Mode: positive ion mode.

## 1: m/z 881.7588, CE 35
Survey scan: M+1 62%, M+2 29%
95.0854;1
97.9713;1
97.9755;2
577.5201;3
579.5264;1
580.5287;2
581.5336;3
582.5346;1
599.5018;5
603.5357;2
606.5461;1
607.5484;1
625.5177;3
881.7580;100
Likely formula C55H102O6 ([M+Na]+, ion C55H102NaO6+). Confidence 0.90. It comes off at 12.9 min.
Annotated peaks: 881.7580: C55H102NaO6+ precursor; 625.5177: C39H70NaO4+; 603.5357: C39H71O4+; 577.5201: C37H69O4+; 95.0854: C7H11+

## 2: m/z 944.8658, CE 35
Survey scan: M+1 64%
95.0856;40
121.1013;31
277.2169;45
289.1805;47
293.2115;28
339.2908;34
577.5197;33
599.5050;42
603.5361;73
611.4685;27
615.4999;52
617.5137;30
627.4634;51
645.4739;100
Tentative composition C60H114NO6+. Likely class: Glycerolipids. Confidence 0.79. It comes off at 13.1 min.
Annotated peaks: 617.5137: C39H69O5+; 603.5361: C39H71O4+; 577.5197: C37H69O4+; 339.2908: C21H39O3+; 293.2115: C18H29O3+; 289.1805: C18H25O3+; 277.2169: C18H29O2+; 95.0856: C7H11+

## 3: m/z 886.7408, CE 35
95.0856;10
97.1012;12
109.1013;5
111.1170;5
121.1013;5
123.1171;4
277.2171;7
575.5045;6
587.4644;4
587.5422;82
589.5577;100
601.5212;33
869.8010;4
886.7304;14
Low-mass fragments fit 111.1170 C8H15+, 97.1012 C7H13+, 95.0856 C7H11+. No confident formula. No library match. The spectrum may be mixed. It comes off at 13.2 min.

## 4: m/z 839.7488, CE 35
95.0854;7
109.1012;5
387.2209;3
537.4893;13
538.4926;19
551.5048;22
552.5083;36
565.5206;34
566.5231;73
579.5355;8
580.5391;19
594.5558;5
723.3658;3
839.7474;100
Composition C53H100NaO5+; not identified further. This ion alone may not settle the call. The spectrum may be mixed. It comes off at 13.1 min.

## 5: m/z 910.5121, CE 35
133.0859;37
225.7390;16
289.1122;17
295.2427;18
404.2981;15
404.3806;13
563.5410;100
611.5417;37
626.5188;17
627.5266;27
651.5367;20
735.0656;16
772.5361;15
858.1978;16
Low-mass fragments fit 133.0859 C6H13O3+. Possible markers: 133.0859 (polyethylene glycol unit). No confident formula. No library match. It comes off at 13.0 min.

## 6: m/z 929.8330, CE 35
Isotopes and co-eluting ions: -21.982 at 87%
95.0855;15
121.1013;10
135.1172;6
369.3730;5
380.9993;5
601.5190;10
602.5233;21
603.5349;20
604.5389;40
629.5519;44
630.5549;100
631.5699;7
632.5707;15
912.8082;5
Tentative composition C58H109N2O6+. This ion alone may not settle the call. Confidence 0.74. It comes off at 12.8 min.
Annotated peaks: 629.5519: C41H73O4+; 603.5349: C39H71O4+; 601.5190: C39H69O4+; 369.3730: C24H49O2+; 95.0855: C7H11+

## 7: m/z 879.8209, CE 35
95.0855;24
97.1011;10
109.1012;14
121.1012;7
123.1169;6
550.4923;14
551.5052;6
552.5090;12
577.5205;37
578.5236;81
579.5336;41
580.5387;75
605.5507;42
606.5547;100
Composition C55H108NO6+; not identified further. What was isolated is the M+1 isotope of that ion. The spectrum may be mixed. It comes off at 13.3 min.

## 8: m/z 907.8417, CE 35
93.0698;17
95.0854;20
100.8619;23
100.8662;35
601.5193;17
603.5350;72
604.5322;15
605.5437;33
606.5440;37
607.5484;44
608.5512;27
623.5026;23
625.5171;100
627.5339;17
Composition C56H111N2O6+; not identified further. This ion alone may not settle the call. The spectrum may be mixed. It comes off at 13.0 min.

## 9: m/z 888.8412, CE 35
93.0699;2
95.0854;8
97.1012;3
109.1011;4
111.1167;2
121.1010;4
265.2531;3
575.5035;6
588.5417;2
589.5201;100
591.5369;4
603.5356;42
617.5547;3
Tentative composition C57H110NO5+. The spectrum may be mixed. It comes off at 13.1 min.
Annotated peaks: 603.5356: C39H71O4+; 591.5369: C38H71O4+; 589.5201: C38H69O4+; 575.5035: C37H67O4+; 95.0854: C7H11+

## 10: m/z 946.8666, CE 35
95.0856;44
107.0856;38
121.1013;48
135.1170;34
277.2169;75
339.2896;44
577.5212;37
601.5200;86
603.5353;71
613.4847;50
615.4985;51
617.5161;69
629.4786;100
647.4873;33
Low-mass fragments fit 107.0856 C8H11+, 95.0856 C7H11+. No confident formula. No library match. It comes off at 12.8 min.

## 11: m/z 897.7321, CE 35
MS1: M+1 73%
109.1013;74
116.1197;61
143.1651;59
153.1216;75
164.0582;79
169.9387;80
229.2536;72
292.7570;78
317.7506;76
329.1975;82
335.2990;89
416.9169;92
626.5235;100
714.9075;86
Composition C55H102KO6+; not identified further. This ion alone may not settle the call. It comes off at 13.0 min.

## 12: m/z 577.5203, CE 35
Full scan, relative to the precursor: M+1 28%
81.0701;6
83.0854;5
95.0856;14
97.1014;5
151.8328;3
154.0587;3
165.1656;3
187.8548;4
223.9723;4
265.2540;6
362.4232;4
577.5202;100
Likely formula C37H70O5 ([M+H-H2O]+, ion C37H69O4+). Likely class: Glycerolipids. Confidence 0.71. It comes off at 12.9 min.
Annotated peaks: 577.5202: C37H69O4+ precursor; 265.2540: C18H33O+; 97.1014: C7H13+; 95.0856: C7H11+; 83.0854: C6H11+; 81.0701: C6H9+

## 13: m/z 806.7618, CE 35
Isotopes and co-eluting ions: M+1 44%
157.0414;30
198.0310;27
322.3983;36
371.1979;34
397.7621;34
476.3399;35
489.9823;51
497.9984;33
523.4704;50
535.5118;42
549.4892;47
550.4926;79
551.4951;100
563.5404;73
Tentative composition C51H100NO5+. It comes off at 13.1 min.

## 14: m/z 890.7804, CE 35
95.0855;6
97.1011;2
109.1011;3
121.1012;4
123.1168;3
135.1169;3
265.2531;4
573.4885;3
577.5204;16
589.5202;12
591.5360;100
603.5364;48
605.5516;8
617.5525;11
Likely formula C55H100O7 ([M+NH4]+, ion C55H104NO7+). This scan alone may not settle the call. Confidence 0.86. It comes off at 13.2 min.
Annotated peaks: 617.5525: C40H73O4+; 605.5516: C39H73O4+; 603.5364: C39H71O4+; 591.5360: C38H71O4+; 589.5202: C38H69O4+; 577.5204: C37H69O4+; 265.2531: C18H33O+; 95.0855: C7H11+

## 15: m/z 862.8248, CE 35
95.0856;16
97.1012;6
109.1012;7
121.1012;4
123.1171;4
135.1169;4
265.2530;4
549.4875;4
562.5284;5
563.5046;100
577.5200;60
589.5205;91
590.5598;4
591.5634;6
Tentative composition C55H108NO5+. The spectrum may be mixed. It comes off at 13.1 min.
Annotated peaks: 577.5200: C37H69O4+; 563.5046: C36H67O4+; 123.1171: C9H15+; 109.1012: C8H13+; 97.1012: C7H13+; 95.0856: C7H11+

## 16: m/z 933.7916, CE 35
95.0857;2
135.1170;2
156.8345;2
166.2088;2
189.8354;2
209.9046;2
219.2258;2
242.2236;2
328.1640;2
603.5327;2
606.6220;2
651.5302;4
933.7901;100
Tentative composition C61H105O6+. This scan alone may not settle the call. The spectrum may be mixed. It comes off at 13.0 min.

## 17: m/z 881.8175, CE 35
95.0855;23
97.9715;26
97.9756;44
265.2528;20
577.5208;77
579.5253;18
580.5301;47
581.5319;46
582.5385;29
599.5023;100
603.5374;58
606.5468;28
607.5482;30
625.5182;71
Low-mass fragments fit 95.0855 C7H11+. No confident formula. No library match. The spectrum may be mixed. It comes off at 12.9 min.

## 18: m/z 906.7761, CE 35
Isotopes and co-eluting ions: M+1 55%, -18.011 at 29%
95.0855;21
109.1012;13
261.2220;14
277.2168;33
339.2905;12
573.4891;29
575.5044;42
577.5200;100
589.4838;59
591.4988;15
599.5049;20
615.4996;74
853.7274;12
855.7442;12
Tentative composition C55H104NO8+. It comes off at 13.2 min.
Annotated peaks: 853.7274: C55H97O6+ loss of 2 H2O + NH3; 591.4988: C37H67O5+; 589.4838: C37H65O5+; 577.5200: C37H69O4+; 575.5044: C37H67O4+; 573.4891: C37H65O4+; 339.2905: C21H39O3+; 277.2168: C18H29O2+; 261.2220: C18H29O+; 109.1012: C8H13+; 95.0855: C7H11+

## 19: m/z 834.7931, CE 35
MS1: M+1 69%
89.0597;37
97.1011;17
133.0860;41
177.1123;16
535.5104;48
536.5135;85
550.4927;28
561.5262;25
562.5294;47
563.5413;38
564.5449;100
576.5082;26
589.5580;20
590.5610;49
Composition C53H104NO5+; not identified further. Confidence 0.94. It comes off at 13.2 min.
Annotated peaks: 589.5580: C39H73O3+; 563.5413: C37H71O3+; 561.5262: C37H69O3+; 535.5104: C35H67O3+; 97.1011: C7H13+

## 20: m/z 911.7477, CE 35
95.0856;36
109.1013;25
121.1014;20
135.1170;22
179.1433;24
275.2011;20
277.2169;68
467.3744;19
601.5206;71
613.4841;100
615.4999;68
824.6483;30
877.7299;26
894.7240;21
Composition C56H104KO6+; not identified further. Likely class: Glycerolipids. This ion alone may not settle the call. Confidence 0.96. It comes off at 13.2 min.
Annotated peaks: 615.4999: C39H67O5+; 601.5206: C39H69O4+; 467.3744: C28H51O5+; 277.2169: C18H29O2+; 275.2011: C18H27O2+; 179.1433: C12H19O+; 109.1013: C8H13+; 95.0856: C7H11+

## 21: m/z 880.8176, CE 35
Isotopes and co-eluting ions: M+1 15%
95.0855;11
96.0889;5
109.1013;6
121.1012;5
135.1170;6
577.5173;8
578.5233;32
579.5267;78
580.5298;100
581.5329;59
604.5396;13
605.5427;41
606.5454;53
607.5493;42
Low-mass fragments fit 109.1013 C8H13+, 95.0855 C7H11+. No confident formula. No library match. It comes off at 12.9 min.

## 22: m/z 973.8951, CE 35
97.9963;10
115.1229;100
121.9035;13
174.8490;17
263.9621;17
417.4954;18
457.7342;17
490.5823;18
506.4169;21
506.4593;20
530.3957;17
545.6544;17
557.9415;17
Tentative composition C61H117N2O6+. This ion alone may not settle the call. It comes off at 12.9 min.

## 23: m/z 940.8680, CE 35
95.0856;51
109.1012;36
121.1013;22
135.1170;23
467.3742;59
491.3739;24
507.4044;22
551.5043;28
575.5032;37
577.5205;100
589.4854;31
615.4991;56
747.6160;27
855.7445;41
Tentative composition C61H114NO5+. This ion alone may not settle the call. Confidence 0.77. It comes off at 13.3 min.
Annotated peaks: 615.4991: C39H67O5+; 589.4854: C37H65O5+; 577.5205: C37H69O4+; 575.5032: C37H67O4+; 551.5043: C35H67O4+; 507.4044: C31H55O5+; 491.3739: C30H51O5+; 467.3742: C28H51O5+; 109.1012: C8H13+; 95.0856: C7H11+

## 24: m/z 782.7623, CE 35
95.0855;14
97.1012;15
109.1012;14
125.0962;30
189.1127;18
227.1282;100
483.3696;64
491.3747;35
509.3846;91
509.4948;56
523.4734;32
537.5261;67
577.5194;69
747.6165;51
Likely formula C49H96O5 ([M+NH4]+, ion C49H100NO5+). Some main peaks are unassigned, so the spectrum may be mixed. It comes off at 13.2 min.

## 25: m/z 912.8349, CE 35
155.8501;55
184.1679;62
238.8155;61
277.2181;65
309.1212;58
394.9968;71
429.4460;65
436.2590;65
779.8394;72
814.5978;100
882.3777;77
Tentative composition C59H108NO5+. What was isolated is the M+2 isotope of that ion. It comes off at 13.0 min.

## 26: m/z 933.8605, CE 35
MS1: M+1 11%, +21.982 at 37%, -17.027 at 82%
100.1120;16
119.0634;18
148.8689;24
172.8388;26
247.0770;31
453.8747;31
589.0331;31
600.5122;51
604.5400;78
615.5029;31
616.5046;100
Tentative composition C58H113N2O6+. This ion alone may not settle the call. It comes off at 12.8 min.

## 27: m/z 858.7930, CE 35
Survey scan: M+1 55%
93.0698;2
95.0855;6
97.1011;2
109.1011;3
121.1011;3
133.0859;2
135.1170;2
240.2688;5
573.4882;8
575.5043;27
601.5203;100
Tentative composition C55H104NO5+. It comes off at 13.1 min.
Annotated peaks: 601.5203: C39H69O4+; 575.5043: C37H67O4+; 573.4882: C37H65O4+; 240.2688: C16H34N+; 95.0855: C7H11+

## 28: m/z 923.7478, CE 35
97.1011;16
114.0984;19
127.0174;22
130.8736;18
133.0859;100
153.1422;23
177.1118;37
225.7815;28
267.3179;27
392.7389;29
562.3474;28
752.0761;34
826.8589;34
Tentative composition C57H104KO6+. It comes off at 13.1 min.

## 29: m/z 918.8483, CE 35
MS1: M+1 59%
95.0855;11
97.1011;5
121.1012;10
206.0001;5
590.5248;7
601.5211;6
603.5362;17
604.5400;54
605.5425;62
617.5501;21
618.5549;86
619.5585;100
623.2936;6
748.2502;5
Composition C58H112NO6+; not identified further. It comes off at 13.1 min.

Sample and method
Source: Homo sapiens
MS platform: Obitrap ID-X Tribrid
Study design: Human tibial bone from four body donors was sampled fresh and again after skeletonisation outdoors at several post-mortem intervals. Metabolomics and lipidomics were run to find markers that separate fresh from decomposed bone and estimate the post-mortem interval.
Material: tibial bone
Decomposition stage: Fresh
Method: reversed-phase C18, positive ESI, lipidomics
Time: 2-10 days (fresh, pre-placement)
Clinical group: deceased body donor
Study: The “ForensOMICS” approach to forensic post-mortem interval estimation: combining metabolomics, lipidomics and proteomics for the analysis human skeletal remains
